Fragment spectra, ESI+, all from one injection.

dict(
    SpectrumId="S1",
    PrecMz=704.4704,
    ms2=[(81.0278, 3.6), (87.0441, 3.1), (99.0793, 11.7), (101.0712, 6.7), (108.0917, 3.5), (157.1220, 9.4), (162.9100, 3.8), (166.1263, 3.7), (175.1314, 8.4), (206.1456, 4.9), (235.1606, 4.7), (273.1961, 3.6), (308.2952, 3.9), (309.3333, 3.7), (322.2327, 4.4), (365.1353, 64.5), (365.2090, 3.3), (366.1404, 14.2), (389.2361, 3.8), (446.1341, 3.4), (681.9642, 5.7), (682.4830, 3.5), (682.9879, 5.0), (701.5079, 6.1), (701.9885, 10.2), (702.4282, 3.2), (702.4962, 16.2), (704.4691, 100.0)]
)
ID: Fragments with one fitting formula: 157.1220 C9H17O2+, 101.0712 C4H9N2O+. tR 9.0 min.

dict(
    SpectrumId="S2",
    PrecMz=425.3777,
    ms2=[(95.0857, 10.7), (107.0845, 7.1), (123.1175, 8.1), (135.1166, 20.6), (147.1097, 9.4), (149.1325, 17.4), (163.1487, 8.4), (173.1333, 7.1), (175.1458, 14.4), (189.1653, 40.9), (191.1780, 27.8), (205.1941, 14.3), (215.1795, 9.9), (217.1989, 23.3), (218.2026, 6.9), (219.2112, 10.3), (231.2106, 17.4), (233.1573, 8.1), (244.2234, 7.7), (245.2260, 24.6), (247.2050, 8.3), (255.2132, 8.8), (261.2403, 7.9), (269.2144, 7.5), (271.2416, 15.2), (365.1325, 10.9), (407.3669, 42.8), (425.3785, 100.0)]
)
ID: Ion formula C30H49O+; adduct and structure open. tR 9.0 min.

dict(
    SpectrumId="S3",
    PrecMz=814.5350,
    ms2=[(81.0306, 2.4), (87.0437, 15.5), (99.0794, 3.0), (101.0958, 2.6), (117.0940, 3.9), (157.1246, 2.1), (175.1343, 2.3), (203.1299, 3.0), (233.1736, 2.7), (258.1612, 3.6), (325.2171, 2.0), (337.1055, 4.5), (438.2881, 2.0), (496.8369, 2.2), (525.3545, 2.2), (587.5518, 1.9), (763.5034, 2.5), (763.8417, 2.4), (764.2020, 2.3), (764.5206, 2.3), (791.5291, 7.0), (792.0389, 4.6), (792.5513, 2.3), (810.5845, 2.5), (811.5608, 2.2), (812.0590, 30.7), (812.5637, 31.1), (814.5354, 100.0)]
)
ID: Fragments with one fitting formula: 101.0958 C6H13O+, 87.0437 C4H7O2+. tR 9.0 min.

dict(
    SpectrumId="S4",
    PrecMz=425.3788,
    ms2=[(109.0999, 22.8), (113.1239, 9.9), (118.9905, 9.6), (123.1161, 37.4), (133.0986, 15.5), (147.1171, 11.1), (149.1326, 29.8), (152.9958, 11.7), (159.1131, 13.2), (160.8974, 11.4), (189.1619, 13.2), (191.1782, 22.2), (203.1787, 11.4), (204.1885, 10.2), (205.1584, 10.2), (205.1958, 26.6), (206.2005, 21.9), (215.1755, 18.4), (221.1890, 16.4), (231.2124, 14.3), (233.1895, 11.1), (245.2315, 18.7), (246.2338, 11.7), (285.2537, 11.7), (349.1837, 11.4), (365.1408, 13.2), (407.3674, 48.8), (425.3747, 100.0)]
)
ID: Precursor loses H2O to 407.3674. Fragments with one fitting formula: 159.1131 C7H15N2O2+, 149.1326 C11H17+, 147.1171 C11H15+. tR 9.0 min.

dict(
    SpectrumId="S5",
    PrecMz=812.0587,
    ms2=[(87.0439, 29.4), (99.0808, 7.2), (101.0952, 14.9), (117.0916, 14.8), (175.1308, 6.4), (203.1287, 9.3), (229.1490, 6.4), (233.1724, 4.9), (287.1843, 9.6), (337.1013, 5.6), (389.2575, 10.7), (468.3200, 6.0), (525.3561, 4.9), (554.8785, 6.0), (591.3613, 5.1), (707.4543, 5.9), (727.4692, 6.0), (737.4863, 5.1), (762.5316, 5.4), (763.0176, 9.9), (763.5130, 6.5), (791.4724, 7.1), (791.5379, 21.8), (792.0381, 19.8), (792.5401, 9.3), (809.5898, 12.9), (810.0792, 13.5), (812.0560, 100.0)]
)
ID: Fragments with one fitting formula: 99.0808 C6H11O+, 87.0439 C4H7O2+. tR 9.0 min.

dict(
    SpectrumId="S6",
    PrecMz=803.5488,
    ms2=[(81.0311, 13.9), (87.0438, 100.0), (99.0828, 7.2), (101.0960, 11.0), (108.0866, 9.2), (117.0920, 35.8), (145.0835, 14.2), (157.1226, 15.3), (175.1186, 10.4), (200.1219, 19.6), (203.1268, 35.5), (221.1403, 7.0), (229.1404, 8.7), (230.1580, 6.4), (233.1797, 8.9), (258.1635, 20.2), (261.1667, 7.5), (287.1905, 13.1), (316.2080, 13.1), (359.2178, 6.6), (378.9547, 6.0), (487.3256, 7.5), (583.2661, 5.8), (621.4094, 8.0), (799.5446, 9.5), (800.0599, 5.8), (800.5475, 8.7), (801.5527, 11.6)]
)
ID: Fragments with one fitting formula: 157.1226 C9H17O2+, 101.0960 C6H13O+, 87.0438 C4H7O2+. tR 9.0 min.

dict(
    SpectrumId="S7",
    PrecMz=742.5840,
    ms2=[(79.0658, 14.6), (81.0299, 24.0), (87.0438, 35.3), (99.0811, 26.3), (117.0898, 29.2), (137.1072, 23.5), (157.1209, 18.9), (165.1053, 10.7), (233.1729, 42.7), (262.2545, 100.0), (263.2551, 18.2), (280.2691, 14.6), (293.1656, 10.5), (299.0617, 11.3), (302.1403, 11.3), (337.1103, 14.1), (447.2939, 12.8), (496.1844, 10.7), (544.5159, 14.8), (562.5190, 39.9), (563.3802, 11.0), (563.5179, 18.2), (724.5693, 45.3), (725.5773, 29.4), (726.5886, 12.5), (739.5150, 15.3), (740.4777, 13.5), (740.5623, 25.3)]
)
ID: Ion formula C42H80NO9+; adduct and structure open. This scan alone may not settle the call. tR 9.0 min.

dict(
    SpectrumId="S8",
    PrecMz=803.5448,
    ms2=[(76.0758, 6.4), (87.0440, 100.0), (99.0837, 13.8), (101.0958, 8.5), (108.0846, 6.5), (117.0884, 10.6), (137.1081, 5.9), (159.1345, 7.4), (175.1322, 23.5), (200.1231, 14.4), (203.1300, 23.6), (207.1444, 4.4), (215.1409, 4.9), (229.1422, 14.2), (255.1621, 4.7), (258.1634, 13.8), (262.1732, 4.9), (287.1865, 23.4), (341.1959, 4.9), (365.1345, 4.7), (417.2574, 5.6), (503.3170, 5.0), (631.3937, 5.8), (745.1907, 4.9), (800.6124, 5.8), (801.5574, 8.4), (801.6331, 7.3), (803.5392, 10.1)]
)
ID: Tentative composition C48H76NaO8+. This scan alone may not settle the call. Confidence 0.75. tR 9.0 min.
Annotated peaks: 87.0440: C4H7O2+; 101.0958: C6H13O+; 175.1322: C9H19O3+; 215.1409: C13H20NaO+; 341.1959: C18H29O6+; 417.2574: C32H33+; 803.5392: precursor

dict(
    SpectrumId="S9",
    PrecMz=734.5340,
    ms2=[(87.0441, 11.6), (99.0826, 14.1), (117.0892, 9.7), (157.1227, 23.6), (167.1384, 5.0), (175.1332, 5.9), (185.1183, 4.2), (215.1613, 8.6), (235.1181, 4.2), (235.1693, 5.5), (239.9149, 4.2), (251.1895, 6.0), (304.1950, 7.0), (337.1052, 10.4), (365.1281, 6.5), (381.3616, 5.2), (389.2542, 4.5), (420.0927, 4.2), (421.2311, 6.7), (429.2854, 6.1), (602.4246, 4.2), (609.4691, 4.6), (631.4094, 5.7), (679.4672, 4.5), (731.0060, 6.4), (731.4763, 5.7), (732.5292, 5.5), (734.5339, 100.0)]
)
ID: Tentative composition C44H73NNaO6+. Another ion of the same compound would help confirm this. tR 9.0 min.

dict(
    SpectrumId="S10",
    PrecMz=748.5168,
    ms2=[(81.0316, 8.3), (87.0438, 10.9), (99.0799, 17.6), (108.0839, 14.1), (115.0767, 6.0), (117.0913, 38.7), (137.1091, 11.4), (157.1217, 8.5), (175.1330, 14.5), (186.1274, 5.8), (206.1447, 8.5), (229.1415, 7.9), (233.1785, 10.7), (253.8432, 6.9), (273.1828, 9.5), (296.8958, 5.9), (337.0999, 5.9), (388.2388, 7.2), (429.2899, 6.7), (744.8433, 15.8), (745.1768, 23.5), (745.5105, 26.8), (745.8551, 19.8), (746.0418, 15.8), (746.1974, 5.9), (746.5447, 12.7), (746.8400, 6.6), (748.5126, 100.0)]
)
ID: Fragments with one fitting formula: 157.1217 C9H17O2+, 117.0913 C6H13O2+, 99.0799 C6H11O+, 87.0438 C4H7O2+. tR 9.0 min.

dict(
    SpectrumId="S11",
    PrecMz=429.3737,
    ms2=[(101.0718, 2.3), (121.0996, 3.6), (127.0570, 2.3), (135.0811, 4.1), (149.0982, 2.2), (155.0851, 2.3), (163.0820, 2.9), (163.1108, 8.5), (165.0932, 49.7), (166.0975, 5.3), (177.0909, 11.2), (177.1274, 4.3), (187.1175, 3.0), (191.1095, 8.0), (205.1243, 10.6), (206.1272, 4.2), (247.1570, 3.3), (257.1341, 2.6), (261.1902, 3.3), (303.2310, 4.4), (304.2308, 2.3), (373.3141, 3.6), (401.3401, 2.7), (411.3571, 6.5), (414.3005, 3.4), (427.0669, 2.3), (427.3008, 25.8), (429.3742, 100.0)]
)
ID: Ion formula C29H49O2+; adduct and structure open. This scan alone may not settle the call. tR 9.1 min.

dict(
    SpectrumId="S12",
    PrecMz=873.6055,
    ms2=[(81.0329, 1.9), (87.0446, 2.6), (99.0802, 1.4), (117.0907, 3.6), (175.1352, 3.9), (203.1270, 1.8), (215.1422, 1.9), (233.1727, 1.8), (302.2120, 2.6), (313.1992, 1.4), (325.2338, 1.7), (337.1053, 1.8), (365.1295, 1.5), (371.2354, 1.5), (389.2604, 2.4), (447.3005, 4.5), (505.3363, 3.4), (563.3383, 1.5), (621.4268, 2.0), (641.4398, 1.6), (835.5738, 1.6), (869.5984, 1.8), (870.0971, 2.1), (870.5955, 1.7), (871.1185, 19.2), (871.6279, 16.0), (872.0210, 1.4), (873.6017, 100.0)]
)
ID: Fragments with one fitting formula: 117.0907 C6H13O2+, 99.0802 C6H11O+. tR 9.1 min.

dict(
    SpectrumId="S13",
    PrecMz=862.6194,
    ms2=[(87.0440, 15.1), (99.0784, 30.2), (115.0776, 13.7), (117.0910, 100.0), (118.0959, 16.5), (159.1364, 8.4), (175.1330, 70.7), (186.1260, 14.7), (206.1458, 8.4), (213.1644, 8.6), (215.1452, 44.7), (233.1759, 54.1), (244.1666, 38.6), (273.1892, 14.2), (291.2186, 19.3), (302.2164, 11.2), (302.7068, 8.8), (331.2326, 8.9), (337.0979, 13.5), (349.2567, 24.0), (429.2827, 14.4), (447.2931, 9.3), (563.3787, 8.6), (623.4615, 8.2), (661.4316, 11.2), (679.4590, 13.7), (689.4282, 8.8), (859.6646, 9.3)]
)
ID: Fragments with one fitting formula: 117.0910 C6H13O2+, 87.0440 C4H7O2+. tR 9.1 min.

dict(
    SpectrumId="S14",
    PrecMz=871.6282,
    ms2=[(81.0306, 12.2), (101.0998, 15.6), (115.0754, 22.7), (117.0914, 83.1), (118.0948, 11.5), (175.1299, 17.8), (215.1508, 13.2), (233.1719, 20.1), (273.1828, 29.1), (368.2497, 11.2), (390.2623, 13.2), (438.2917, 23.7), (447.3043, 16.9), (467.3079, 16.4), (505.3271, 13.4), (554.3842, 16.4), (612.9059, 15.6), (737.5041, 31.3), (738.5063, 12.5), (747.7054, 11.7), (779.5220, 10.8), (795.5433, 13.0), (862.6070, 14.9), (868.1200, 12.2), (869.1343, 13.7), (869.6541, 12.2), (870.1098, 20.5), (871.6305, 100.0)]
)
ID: Fragments with one fitting formula: 117.0914 C6H13O2+, 115.0754 C6H11O2+. tR 9.1 min.

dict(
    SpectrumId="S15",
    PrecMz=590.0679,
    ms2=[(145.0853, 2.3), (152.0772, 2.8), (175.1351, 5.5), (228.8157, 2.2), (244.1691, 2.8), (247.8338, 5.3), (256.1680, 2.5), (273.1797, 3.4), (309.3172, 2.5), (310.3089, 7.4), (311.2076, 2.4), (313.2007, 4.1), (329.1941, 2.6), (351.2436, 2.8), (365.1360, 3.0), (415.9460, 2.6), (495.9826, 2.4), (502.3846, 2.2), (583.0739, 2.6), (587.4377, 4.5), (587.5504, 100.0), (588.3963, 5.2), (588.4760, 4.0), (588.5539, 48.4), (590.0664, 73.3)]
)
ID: Likely inorganic or metal-containing ion. This scan alone may not settle the call. Confidence 0.78. tR 9.1 min.

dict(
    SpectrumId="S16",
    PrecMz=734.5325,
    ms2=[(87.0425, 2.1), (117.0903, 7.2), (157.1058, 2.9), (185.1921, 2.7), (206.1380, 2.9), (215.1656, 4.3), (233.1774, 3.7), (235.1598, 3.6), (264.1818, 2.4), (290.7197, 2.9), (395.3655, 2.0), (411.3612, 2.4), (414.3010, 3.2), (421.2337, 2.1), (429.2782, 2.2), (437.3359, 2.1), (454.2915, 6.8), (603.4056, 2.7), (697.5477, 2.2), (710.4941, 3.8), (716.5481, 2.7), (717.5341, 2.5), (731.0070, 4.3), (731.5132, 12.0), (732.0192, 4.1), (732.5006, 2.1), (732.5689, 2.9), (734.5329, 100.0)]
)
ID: Ion formula C44H73NNaO6+; adduct and structure open. Another ion of the same compound would help confirm this. tR 9.1 min.

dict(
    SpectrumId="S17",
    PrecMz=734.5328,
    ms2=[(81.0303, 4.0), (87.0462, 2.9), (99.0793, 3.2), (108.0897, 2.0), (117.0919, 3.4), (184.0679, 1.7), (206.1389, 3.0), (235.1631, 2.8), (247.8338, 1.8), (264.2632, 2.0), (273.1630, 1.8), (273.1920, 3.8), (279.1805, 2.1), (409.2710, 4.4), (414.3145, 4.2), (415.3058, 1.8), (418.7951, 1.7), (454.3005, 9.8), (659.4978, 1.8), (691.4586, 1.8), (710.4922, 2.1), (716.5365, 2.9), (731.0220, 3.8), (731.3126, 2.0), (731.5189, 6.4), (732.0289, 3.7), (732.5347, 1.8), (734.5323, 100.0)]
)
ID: Ion formula C44H73NNaO6+; adduct and structure open. Another ion of the same compound would help confirm this. tR 9.1 min.

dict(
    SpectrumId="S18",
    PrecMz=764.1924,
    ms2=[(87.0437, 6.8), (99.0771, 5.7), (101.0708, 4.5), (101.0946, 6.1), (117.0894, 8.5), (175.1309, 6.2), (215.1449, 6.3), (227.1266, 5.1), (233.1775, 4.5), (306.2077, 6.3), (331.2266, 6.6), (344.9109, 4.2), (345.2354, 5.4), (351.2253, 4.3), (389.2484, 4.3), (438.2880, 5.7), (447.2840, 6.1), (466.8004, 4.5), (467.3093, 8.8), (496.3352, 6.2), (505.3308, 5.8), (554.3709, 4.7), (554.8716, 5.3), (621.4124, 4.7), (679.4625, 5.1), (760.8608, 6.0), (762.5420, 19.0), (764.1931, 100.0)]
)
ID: Fragments with one fitting formula: 101.0708 C4H9N2O+, 87.0437 C4H7O2+. tR 9.1 min.

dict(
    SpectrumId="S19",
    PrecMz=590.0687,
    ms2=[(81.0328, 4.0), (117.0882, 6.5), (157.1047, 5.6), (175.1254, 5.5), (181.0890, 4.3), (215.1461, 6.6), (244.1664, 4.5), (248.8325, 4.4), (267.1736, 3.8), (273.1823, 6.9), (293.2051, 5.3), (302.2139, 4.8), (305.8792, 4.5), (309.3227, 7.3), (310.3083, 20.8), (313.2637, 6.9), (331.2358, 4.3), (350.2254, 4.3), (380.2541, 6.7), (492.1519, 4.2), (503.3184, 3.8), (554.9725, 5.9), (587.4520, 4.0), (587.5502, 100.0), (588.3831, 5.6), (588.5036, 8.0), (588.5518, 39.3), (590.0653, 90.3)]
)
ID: Likely inorganic or metal-containing ion. Confidence 0.80. tR 9.1 min.

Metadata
Organism: Homo sapiens
Instrument: maXis
Sample: material: feces
Title: Danone fermentation study
Keywords: fecal, fermentation, fermented foods
Accession: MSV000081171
